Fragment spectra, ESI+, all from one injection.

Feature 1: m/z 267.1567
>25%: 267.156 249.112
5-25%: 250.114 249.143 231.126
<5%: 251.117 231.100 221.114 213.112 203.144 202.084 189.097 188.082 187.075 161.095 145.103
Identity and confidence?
Ion formula probably C15H23O4+. This scan alone may not settle the call. RT = 2.6 min

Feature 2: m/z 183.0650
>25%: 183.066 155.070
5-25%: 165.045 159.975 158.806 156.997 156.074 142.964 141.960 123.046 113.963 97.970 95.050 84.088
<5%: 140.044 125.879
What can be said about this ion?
[M+H]+ of C9H10O4; a weak lead is Syringaldehyde, COc1cc(C=O)cc(OC)c1O or something close to it. RT = 2.6 min

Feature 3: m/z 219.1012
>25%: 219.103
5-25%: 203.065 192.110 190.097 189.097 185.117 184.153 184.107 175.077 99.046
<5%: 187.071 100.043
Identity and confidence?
Ion formula probably C13H15O3+. RT = 2.6 min

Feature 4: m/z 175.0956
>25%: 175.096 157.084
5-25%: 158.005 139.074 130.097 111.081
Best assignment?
Ion C8H15O4+, likely [M+H]+ of C8H14O4; structure open. RT = 2.7 min

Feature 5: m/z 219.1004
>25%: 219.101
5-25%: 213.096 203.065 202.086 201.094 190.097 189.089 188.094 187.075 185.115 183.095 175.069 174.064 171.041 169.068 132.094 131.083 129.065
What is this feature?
The ion is C13H15O3+. This scan alone may not settle the call. RT = 2.7 min

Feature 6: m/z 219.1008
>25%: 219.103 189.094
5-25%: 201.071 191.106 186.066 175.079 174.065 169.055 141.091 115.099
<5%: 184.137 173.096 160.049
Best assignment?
The ion is C13H15O3+. This scan alone may not settle the call. RT = 2.7 min

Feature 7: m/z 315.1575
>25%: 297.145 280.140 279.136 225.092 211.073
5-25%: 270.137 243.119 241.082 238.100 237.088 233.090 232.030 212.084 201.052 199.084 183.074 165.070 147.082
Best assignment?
Ion C19H23O4+, likely [M+H]+ of C19H22O4; structure open. (p = 0.81). RT = 2.7 min.
Peaks:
  m/z 165.070 C13H9+
  m/z 211.073 C14H11O2+
  m/z 225.092 C15H13O2+ loss of C4H10O2
  m/z 279.136 C19H19O2+ loss of 2 H2O

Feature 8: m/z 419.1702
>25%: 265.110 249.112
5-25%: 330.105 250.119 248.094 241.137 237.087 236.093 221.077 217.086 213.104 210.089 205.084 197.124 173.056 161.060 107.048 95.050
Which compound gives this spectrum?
Ion C22H27O8+, likely [M+H]+ of C22H26O8; structure open. This scan alone may not settle the call. (p = 0.84). RT = 2.7 min.
Peaks:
  m/z 95.050 C6H7O+
  m/z 107.048 C7H7O+
  m/z 161.060 C10H9O2+
  m/z 205.084 C12H13O3+
  m/z 217.086 C13H13O3+
  m/z 249.112 C14H17O4+
Possible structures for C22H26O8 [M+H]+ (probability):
  9% syringaresinol, COc1cc(C2OCC3C(c4cc(OC)c(O)c(OC)c4)OCC23)cc(OC)c1O
  6% COc1cc2c(c(OC)c1O)C1c3c(cc(OC)c(O)c3OC)OCC(C2)C1CO
  4% COc1cc2c(c(OC)c1O)OCC1Cc3cc(OC)c(O)c(OC)c3C2C1CO
  81% other

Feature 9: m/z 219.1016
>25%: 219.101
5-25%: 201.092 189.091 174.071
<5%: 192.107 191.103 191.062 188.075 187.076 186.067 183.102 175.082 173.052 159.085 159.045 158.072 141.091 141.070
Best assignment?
The ion is C13H15O3+. RT = 2.7 min

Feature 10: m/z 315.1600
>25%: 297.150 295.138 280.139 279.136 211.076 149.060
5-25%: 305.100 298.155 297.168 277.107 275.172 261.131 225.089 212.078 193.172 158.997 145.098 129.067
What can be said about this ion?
Ion C19H23O4+, likely [M+H]+ of C19H22O4; structure open. Much of the strong signal is not assigned to this ion. RT = 2.7 min

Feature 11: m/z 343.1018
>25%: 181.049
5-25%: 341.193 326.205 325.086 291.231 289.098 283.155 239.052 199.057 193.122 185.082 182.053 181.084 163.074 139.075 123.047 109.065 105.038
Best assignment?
Ion formula probably C15H19O9+. (p = 0.63). RT = 2.8 min.
Peaks:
  m/z 109.065 C7H9O+
  m/z 139.075 C8H11O2+
  m/z 163.074 C10H11O2+
  m/z 181.049 C9H9O4+
  m/z 185.082 C9H13O4+
  m/z 193.122 C12H17O2+

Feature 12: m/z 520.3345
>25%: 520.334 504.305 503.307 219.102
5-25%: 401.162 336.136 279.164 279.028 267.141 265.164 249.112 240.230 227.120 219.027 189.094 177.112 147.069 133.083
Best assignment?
Likely undecaethylene glycol, OCCOCCOCCOCCOCCOCCOCCOCCOCCOCCOCCO (C22H46O12, [M+NH4]+). Class: Organooxygen compounds. This scan alone may not settle the call. (p = 0.71). RT = 2.8 min.
Peaks:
  m/z 177.112 C8H17O4+
  m/z 219.102 C13H15O3+
  m/z 240.230 C15H30NO+
  m/z 249.112 C14H17O4+
  m/z 265.164 C12H25O6+
  m/z 503.307 C22H47O12+ loss of NH3
  m/z 520.334 precursor
Possible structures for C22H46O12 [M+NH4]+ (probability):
  71% undecaethylene glycol, OCCOCCOCCOCCOCCOCCOCCOCCOCCOCCOCCO
  29% other

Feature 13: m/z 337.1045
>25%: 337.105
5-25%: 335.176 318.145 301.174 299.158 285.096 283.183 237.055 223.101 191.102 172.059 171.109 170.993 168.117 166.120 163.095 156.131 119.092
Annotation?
Ion formula probably C18H18NaO5+. Another ion of the same compound would help confirm this. RT = 2.8 min

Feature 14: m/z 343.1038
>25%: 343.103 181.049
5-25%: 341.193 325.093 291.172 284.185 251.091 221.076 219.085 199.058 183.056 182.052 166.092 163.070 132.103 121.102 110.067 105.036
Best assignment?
Ion C15H19O9+, likely [M+H]+ of C15H18O9; structure open. This scan alone may not settle the call. (p = 0.76). RT = 2.8 min.
Peaks:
  m/z 121.102 C9H13+
  m/z 181.049 C9H9O4+
  m/z 219.085 C9H15O6+
  m/z 251.091 C13H15O5+ loss of C2H4O4
  m/z 325.093 C15H17O8+ loss of H2O
  m/z 343.103 precursor

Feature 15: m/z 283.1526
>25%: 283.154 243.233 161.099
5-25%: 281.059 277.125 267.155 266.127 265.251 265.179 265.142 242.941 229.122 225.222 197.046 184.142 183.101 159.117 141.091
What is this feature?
Ion formula probably C15H23O5+. This scan alone may not settle the call. RT = 2.8 min

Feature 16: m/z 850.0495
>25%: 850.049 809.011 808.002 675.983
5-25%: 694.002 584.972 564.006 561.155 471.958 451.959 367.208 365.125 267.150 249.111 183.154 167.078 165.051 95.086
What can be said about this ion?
Precursor loses C3H6 to 808.002. By mass alone: 95.086 C7H11+. RT = 2.8 min

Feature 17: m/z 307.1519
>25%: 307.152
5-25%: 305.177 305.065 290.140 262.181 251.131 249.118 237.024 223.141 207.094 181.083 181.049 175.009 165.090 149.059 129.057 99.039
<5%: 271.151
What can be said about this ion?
Ion formula probably C17H23O5+. This scan alone may not settle the call. RT = 2.8 min

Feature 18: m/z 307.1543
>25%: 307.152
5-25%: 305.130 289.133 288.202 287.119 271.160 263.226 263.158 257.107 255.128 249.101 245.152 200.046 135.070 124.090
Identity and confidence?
Ion formula probably C17H23O5+. This scan alone may not settle the call. RT = 2.9 min

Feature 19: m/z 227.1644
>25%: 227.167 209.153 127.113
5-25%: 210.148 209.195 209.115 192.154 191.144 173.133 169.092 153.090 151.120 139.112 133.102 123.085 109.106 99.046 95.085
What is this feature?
Ranked ion formulas (unconfirmed): C13H23O3+ 0.90. If C13H23O3+: fragments: 209.153 C13H21O2+, 191.144 C13H19O+, 173.133 C13H17+, 153.090 C9H13O2+, 139.112 C9H15O+, 133.102 C10H13+, 127.113 C8H15O+, 95.085 C7H11+. Precursor loses H2O to 209.153, 2 H2O to 191.144, 3 H2O to 173.133. RT = 2.9 min

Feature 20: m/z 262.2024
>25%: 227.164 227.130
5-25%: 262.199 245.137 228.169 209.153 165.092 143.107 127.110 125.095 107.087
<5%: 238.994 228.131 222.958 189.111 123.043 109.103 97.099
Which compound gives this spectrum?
Ion C13H28NO4+, likely [M+NH4]+ of C13H24O4; structure open. This scan alone may not settle the call. (p = 0.89). RT = 2.9 min.
Peaks:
  m/z 107.087 C8H11+
  m/z 123.043 C7H7O2+
  m/z 125.095 C8H13O+
  m/z 127.110 C8H15O+
  m/z 143.107 C8H15O2+
  m/z 189.111 C9H17O4+ loss of C4H11N
  m/z 209.153 C13H21O2+ loss of 2 H2O + NH3
  m/z 227.164 C13H23O3+ loss of H2O + NH3
  m/z 262.199 precursor

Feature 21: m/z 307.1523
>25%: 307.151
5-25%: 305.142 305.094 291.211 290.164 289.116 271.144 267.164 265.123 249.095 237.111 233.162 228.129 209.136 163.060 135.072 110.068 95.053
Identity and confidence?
The ion is C17H23O5+. This scan alone may not settle the call. RT = 2.9 min

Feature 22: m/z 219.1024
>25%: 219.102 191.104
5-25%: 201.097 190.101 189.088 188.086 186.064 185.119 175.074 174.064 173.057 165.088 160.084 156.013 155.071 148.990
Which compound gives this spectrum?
Ion formula probably C13H15O3+. This scan alone may not settle the call. RT = 2.9 min

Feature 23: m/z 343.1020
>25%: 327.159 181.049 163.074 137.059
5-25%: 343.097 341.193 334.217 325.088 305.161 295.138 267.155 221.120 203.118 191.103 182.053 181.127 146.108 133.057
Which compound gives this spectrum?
Ion formula probably C15H19O9+. Much of the strong signal is not assigned to this ion. RT = 2.9 min

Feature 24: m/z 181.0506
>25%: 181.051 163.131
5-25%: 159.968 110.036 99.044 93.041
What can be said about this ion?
Ion formula probably C9H9O4+. This scan alone may not settle the call. RT = 2.9 min

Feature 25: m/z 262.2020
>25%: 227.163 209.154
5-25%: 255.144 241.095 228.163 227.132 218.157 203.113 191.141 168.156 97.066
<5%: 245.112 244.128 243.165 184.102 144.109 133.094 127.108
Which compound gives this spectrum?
Ion C13H28NO4+, likely [M+NH4]+ of C13H24O4; structure open. This scan alone may not settle the call. (p = 0.92). RT = 2.9 min.
Peaks:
  m/z 97.066 C6H9O+
  m/z 209.154 C13H21O2+ loss of 2 H2O + NH3
  m/z 227.163 C13H23O3+ loss of H2O + NH3

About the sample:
Sample origin: Homo sapiens
Mass spectrometer: maXis
Preparation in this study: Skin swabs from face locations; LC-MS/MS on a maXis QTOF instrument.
Time: day 1, 24 hours after first use
Treatment: Colgate facial cleanser
Material: facial skin swab
Data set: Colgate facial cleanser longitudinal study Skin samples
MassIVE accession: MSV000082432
